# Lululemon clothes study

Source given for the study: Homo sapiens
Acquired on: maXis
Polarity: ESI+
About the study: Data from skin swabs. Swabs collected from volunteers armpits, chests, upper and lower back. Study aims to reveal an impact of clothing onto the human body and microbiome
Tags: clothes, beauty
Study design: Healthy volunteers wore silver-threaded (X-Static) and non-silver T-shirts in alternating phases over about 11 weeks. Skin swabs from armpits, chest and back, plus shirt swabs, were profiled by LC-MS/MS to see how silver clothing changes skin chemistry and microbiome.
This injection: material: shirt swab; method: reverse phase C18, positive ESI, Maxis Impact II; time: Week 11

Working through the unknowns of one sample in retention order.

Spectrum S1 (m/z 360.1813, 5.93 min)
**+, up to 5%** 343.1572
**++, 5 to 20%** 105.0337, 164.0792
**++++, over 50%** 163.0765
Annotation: Peaks explained: 343.1572 C20H23O5+, 163.0765 C10H11O2+, 105.0337 C7H5O+. [M+NH4]+ of C20H22O5; best candidate, uncertain: Di(propylene glycol) dibenzoate, CC(COCC(C)OC(=O)c1ccccc1)OC(=O)c1ccccc1. Class: Benzene and substituted derivatives.
Possible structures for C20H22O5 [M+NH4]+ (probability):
0.60 Di(propylene glycol) dibenzoate, CC(COCC(C)OC(=O)c1ccccc1)OC(=O)c1ccccc1
0.14 2-(2-benzoyloxypropoxy)propyl benzoate, CC(COC(=O)c1ccccc1)OCC(C)OC(=O)c1ccccc1
0.06 2-(1-benzoyloxypropan-2-yloxy)propyl benzoate, CC(COC(=O)c1ccccc1)OC(C)COC(=O)c1ccccc1
0.04 3-(3-benzoyloxypropoxy)propyl benzoate, O=C(OCCCOCCCOC(=O)c1ccccc1)c1ccccc1
0.16 none of these

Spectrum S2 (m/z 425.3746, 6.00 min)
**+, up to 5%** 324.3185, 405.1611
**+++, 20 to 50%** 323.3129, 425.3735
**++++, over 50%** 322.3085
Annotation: C25H49N2O3+; most likely C25H48N2O3 as [M+H]+. No structure assigned. This scan alone may not settle the call.
Possible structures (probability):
0.32 CCCCCCCCC=CCCCCCCCC(=O)NCCC[N+](C)(C)CC(=O)[O-] as [M+H]+
0.11 CCCCCCCCC=CCCCCCCCC(=O)NCCC[N+](C)(C)CC(=O)O as [M]+
0.57 none of these

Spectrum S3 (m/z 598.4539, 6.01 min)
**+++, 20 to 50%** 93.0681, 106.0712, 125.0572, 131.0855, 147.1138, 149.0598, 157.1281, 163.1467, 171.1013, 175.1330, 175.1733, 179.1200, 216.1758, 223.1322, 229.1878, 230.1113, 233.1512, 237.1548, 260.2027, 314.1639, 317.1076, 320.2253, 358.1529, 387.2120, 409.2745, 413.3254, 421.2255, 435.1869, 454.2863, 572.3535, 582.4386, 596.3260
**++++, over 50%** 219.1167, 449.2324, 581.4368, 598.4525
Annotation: Composition C30H64NO10+; not identified further. This scan alone may not settle the call.

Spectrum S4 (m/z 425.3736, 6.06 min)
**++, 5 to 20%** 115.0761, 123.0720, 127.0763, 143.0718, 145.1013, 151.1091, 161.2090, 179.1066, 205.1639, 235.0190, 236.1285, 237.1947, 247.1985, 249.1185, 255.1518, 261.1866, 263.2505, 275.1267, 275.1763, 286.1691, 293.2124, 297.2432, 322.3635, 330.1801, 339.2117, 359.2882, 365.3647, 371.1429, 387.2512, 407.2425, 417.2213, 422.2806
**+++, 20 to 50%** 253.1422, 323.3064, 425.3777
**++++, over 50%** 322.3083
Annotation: Ion formula probably C25H49N2O3+. This scan alone may not settle the call. Some main peaks are unassigned, so the spectrum may be mixed.

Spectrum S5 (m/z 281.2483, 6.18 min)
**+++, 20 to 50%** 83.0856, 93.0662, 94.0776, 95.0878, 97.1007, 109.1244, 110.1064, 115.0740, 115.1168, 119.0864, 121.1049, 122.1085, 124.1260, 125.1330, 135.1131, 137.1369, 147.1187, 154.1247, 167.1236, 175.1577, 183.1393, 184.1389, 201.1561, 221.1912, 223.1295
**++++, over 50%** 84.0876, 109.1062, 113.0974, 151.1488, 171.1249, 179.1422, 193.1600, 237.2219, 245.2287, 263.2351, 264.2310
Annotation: Precursor loses 2 H2O to 245.2287. Assigned ions: 263.2351 C18H31O+, 245.2287 C18H29+. Ion formula probably C18H33O2+.

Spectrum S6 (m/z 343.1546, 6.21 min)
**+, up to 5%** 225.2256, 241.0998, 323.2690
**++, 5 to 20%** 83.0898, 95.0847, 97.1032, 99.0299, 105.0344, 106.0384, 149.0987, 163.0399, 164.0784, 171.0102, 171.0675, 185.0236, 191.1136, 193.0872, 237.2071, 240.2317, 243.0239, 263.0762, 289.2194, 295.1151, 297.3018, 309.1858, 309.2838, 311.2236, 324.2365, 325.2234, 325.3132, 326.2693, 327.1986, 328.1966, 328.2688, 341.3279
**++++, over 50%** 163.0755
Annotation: Fragments: 193.0872 C11H13O3+, 163.0755 C10H11O2+, 105.0344 C7H5O+. [M+H]+ of C20H22O5; probably Di(propylene glycol) dibenzoate, CC(COCC(C)OC(=O)c1ccccc1)OC(=O)c1ccccc1 or a near isomer. Some main peaks are unassigned, so the spectrum may be mixed.

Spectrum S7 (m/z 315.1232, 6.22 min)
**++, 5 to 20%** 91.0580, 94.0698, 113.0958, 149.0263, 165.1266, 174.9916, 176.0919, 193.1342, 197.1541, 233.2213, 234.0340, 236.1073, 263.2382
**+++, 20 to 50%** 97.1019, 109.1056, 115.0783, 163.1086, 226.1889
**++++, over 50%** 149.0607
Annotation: Ion formula probably C18H19O5+. This scan alone may not settle the call. Some main peaks are unassigned, so the spectrum may be mixed.

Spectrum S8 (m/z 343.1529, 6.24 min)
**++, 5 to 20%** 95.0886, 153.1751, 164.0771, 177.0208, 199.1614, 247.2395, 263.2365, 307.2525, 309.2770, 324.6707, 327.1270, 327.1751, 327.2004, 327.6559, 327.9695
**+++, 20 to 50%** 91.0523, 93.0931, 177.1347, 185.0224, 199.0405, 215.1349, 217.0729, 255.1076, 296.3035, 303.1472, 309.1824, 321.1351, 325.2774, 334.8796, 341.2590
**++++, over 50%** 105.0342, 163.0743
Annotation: Assigned ions: 199.0405 C12H7O3+, 163.0743 C10H11O2+, 105.0342 C7H5O+. Ion formula probably C20H23O5+. Some main peaks are unassigned, so the spectrum may be mixed.
